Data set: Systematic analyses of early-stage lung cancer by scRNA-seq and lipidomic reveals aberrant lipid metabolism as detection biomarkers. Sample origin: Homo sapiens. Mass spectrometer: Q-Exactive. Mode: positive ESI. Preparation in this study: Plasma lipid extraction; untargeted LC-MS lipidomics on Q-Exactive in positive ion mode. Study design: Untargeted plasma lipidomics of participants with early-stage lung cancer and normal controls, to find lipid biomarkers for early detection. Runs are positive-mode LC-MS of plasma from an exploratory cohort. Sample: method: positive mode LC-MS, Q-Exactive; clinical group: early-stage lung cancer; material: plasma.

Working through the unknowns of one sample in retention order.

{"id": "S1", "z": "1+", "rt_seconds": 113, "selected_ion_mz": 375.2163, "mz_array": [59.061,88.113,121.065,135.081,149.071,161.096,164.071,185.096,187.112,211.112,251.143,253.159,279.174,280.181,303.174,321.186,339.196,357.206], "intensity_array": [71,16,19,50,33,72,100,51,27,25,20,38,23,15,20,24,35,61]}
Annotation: The ion is C22H31O5+. (p = 1.00).
Annotated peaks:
357.206: C22H29O4+ (loss of H2O)
339.196: C22H27O3+ (loss of 2 H2O)
321.186: C22H25O2+ (loss of 3 H2O)
303.174: C22H23O+ (loss of H8O4)
279.174: C20H23O+ (loss of C2H8O4)
253.159: C18H21O+
211.112: C15H15O+
187.112: C13H15O+
185.096: C13H13O+
161.096: C11H13O+
135.081: C9H11O+
121.065: C8H9O+

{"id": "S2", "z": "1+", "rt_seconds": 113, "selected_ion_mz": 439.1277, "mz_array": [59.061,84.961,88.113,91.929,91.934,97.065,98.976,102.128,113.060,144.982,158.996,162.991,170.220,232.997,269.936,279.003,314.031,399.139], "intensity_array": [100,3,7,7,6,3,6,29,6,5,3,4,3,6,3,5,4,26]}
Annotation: [M+NH4]+ of C20H20ClNO7; a weak lead is O-Des[2-aminoethyl]-O-carboxymethyl dehydroamlodipine, CCOC(=O)c1c(COCC(=O)O)nc(C)c(C(=O)OC)c1-c1ccccc1Cl or something close to it. Another ion of the same compound would help confirm this. (p = 0.53).
Annotated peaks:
279.003: C8H8ClN2O7+
232.997: C7H6ClN2O5+
144.982: C4H2ClN2O2+
113.060: C6H9O2+
102.128: C6H16N+
98.976: C3ClN2+
88.113: C5H14N+
59.061: C2H7N2+

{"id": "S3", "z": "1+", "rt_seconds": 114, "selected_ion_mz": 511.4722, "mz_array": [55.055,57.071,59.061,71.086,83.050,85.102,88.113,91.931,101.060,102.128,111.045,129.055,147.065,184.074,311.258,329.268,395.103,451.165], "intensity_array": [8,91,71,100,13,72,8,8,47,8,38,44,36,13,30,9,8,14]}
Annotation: Ion formula probably C32H63O4+. (p = 0.72).
Annotated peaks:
329.268: C19H37O4+
311.258: C19H35O3+
147.065: C6H11O4+
129.055: C6H9O3+
111.045: C6H7O2+
101.060: C5H9O2+
85.102: C6H13+
83.050: C5H7O+
71.086: C5H11+
57.071: C4H9+
55.055: C4H7+

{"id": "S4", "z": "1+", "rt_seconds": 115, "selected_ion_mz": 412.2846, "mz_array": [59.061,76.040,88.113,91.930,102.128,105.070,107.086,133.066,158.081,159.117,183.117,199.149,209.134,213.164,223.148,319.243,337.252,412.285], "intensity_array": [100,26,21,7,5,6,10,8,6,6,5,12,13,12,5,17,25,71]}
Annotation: Ion formula probably C26H38NO3+. Possibly formed in the source. (p = 0.80).
Annotated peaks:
412.285: C26H38NO3+ precursor
337.252: C24H33O+ (loss of C2H5NO2)
319.243: C24H31+ (loss of C2H7NO3)
223.148: C17H19+
213.164: C16H21+
209.134: C16H17+
199.149: C15H19+
183.117: C14H15+
159.117: C12H15+
158.081: C7H12NO3+
133.066: C9H9O+
107.086: C8H11+
105.070: C8H9+
102.128: C6H16N+
88.113: C5H14N+
76.040: C2H6NO2+

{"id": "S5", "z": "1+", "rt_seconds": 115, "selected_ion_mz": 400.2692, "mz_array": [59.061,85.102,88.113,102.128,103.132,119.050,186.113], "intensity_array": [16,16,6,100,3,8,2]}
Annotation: By mass alone: 102.128 C6H16N+, 88.113 C5H14N+, 85.102 C6H13+, 59.061 C2H7N2+.

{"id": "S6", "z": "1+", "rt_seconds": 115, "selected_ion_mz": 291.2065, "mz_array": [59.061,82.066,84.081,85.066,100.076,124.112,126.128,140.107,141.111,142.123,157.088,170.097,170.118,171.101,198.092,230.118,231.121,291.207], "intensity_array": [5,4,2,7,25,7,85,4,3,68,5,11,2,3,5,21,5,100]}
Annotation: Ion formula probably C17H27N2O2+. (p = 0.70).
Annotated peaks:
291.207: C17H27N2O2+ precursor
142.123: C8H16NO+
140.107: C8H14NO+
126.128: C8H16N+
124.112: C8H14N+
100.076: C5H10NO+
85.066: C5H9O+
82.066: C5H8N+
59.061: C2H7N2+

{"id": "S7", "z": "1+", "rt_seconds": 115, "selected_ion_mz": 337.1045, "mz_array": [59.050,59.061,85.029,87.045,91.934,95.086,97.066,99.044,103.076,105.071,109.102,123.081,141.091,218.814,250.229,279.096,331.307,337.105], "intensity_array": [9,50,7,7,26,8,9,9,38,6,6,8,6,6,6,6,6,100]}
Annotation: Ion C15H22KO6+, likely [M+K]+ of C15H22O6; structure open. Another ion of the same compound would help confirm this. (p = 0.76).
Annotated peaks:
337.105: C15H22KO6+ precursor
141.091: C8H13O2+
123.081: C8H11O+
109.102: C8H13+
105.071: C8H9+
103.076: C5H11O2+
99.044: C5H7O2+
97.066: C6H9O+
95.086: C7H11+
87.045: C4H7O2+
85.029: C4H5O2+
59.050: C3H7O+

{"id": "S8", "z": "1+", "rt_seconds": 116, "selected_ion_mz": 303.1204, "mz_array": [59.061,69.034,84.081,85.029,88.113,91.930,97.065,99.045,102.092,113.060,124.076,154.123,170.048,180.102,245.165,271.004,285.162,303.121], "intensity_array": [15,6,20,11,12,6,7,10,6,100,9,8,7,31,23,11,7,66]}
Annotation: By mass alone: 88.113 C5H14N+, 85.029 C4H5O2+, 84.081 C5H10N+, 59.061 C2H7N2+. Commonly read as 84.081 (lysine or pipecolate immonium), though other structures fit.
